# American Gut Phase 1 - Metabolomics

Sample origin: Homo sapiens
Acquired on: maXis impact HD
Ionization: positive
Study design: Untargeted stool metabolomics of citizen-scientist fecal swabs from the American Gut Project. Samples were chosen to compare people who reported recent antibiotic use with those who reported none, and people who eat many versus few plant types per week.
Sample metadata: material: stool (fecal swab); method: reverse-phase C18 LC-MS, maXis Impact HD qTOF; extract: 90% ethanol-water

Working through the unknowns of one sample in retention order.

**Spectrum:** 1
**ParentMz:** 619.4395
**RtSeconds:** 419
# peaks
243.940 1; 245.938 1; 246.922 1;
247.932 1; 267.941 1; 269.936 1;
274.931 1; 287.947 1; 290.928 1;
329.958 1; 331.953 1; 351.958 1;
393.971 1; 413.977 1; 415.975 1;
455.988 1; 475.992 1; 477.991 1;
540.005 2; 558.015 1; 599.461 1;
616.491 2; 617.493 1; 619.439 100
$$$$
Ion formula probably C31H64NaO10+. Another ion of the same compound would help confirm this.

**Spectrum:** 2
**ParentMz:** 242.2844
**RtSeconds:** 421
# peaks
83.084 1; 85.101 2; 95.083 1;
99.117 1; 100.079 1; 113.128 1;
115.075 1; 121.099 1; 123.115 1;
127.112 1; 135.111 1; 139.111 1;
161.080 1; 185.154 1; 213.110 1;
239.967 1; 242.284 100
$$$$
Composition C16H36N+; not identified further.

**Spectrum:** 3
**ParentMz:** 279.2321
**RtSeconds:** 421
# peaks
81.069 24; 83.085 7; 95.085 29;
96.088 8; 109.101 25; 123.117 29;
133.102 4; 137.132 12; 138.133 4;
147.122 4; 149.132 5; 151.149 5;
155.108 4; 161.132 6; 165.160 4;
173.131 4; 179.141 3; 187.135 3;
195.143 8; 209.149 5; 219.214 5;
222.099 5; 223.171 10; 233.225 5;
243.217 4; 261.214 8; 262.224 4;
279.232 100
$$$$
Composition C18H31O2+; not identified further. This scan alone may not settle the call.
Peaks: 279.232 C18H31O2+ precursor | 161.132 C12H17+ | 149.132 C11H17+ | 137.132 C10H17+ | 133.102 C10H13+ | 123.117 C9H15+ | 109.101 C8H13+ | 95.085 C7H11+ | 83.085 C6H11+

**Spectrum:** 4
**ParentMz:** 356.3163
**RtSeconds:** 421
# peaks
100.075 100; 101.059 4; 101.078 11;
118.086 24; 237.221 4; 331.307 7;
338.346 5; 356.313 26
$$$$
C21H42NO3+; most likely C21H41NO3 as [M+H]+. No structure assigned. Likely class: Carboxylic acids and derivatives. This scan alone may not settle the call.
Chance of each structure for C21H41NO3 [M+H]+: 3-methyl-2-(pentadecanoylamino)pentanoic acid, CCCCCCCCCCCCCCC(=O)NC(C(=O)O)C(C)CC 18% | none of these 82%
Peaks: 356.313 C21H42NO3+ precursor | 237.221 C16H29O+ | 118.086 C5H12NO2+ | 101.059 C5H9O2+ | 100.075 C5H10NO+

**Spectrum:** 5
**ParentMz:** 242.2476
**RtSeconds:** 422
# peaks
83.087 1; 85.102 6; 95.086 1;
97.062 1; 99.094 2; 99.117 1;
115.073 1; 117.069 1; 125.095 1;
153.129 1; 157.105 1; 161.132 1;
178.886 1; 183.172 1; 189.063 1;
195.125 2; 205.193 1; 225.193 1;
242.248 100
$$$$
Ion formula probably C15H32NO+. This scan alone may not settle the call.

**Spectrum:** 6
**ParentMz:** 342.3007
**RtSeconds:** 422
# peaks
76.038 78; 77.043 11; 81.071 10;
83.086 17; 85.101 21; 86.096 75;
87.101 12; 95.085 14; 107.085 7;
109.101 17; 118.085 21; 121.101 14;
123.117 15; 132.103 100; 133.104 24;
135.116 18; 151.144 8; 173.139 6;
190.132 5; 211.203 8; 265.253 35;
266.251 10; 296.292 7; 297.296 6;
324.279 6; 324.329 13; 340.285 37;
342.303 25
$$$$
Composition C20H40NO3+; not identified further. This scan alone may not settle the call.

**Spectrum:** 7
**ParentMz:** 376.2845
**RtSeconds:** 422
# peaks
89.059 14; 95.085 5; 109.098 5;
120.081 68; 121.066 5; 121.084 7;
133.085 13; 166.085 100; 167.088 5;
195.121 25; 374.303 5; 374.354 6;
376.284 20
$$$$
Ion formula probably C23H38NO3+. This scan alone may not settle the call.
Chance of each structure for C23H37NO3 [M+H]+: CC(=O)C1CCC2C3CCC4CC(OC(=O)CN)CCC4(C)C3CCC12C 16% | CC(=O)C1CCC2C3CCC4CC(NCC(=O)O)CCC4(C)C3CCC12C 3% | COC(=O)NC1CCC2(C)C(CCC3C2CCC2(C)C(C(C)=O)CCC32)C1 3% | none of these 78%
Peaks: 376.284 C23H38NO3+ precursor | 166.085 C9H12NO2+ | 120.081 C8H10N+ | 95.085 C7H11+

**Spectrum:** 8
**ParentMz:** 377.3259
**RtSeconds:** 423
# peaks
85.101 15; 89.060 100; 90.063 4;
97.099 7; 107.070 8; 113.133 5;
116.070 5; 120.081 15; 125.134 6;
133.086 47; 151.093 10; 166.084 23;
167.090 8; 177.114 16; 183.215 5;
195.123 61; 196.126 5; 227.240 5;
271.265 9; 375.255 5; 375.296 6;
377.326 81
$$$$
Ranked ion formulas (unconfirmed): C21H45O5+ (score 0.63, explains 42%). Top candidate: [M+H]+ of C21H44O5. Assuming C21H45O5+: main product ions: 195.123 C8H19O5+, 113.133 C8H17+, 107.070 C4H11O3+, 85.101 C6H13+. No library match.

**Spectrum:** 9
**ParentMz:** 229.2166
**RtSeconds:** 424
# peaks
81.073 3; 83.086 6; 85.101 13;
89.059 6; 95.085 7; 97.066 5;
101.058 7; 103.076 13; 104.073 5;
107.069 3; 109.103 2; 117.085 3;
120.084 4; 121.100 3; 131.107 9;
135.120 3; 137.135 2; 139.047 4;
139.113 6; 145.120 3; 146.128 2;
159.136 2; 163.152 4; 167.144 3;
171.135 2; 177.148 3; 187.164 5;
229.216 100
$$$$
Composition C14H29O2+; not identified further.

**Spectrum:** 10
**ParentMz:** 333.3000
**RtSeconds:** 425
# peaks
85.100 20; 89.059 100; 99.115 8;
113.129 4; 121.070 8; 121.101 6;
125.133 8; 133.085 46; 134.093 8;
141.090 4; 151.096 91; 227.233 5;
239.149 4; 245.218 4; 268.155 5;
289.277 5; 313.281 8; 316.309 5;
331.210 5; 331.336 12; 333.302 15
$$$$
[M+H]+ of C19H40O4; a weak lead is 2-[2-(2-tridecoxyethoxy)ethoxy]ethanol, CCCCCCCCCCCCCOCCOCCOCCO or something close to it. Likely class: Organooxygen compounds. This scan alone may not settle the call.
Chance of each structure for C19H40O4 [M+H]+: 2-[2-(2-tridecoxyethoxy)ethoxy]ethanol, CCCCCCCCCCCCCOCCOCCOCCO 54% | none of these 46%
Peaks: 333.302 C19H41O4+ precursor | 151.096 C6H15O4+ | 125.133 C9H17+ | 121.101 C9H13+ | 85.100 C6H13+

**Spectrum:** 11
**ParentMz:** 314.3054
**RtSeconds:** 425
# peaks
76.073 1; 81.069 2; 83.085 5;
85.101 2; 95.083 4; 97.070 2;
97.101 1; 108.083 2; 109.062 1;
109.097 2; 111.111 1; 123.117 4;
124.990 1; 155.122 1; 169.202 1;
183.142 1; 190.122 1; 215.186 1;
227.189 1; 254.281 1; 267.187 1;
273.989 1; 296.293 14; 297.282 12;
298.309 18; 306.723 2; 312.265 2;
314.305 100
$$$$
Composition C19H40NO2+; not identified further.

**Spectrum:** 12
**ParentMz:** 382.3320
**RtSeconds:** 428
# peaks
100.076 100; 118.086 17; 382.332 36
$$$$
Tentatively the lipid FA 18:1 amide of valine (C23H43NO3, [M+H]+).
Peaks: 382.332 C23H44NO3+ precursor | 118.086 C5H12NO2+ | 100.076 C5H10NO+

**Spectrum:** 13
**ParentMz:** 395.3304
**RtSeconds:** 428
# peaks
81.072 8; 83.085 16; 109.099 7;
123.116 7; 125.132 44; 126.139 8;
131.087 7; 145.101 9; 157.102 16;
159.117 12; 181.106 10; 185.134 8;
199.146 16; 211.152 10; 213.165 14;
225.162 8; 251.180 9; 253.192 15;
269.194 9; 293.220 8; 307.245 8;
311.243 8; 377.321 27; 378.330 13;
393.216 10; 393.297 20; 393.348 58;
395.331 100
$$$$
Ion formula probably C28H43O+. This scan alone may not settle the call.

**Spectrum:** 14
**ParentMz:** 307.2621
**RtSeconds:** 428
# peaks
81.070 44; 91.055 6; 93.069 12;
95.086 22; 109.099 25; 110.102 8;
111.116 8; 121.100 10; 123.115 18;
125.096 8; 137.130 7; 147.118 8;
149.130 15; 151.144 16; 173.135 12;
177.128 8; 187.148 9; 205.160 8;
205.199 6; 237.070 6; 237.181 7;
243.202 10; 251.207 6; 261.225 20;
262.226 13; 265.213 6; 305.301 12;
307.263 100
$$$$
Composition C20H35O2+; not identified further.

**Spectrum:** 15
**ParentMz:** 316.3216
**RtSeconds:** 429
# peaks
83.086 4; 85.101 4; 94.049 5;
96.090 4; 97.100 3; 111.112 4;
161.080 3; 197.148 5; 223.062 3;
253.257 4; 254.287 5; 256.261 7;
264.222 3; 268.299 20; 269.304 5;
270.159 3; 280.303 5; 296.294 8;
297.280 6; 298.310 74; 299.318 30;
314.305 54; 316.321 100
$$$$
C19H42NO2+; most likely C19H41NO2 as [M+H]+. No structure assigned.
Peaks: 316.321 C19H42NO2+ precursor | 298.310 C19H40NO+ (loss of H2O) | 268.299 C18H38N+ (loss of CH4O2) | 85.101 C6H13+ | 83.086 C6H11+
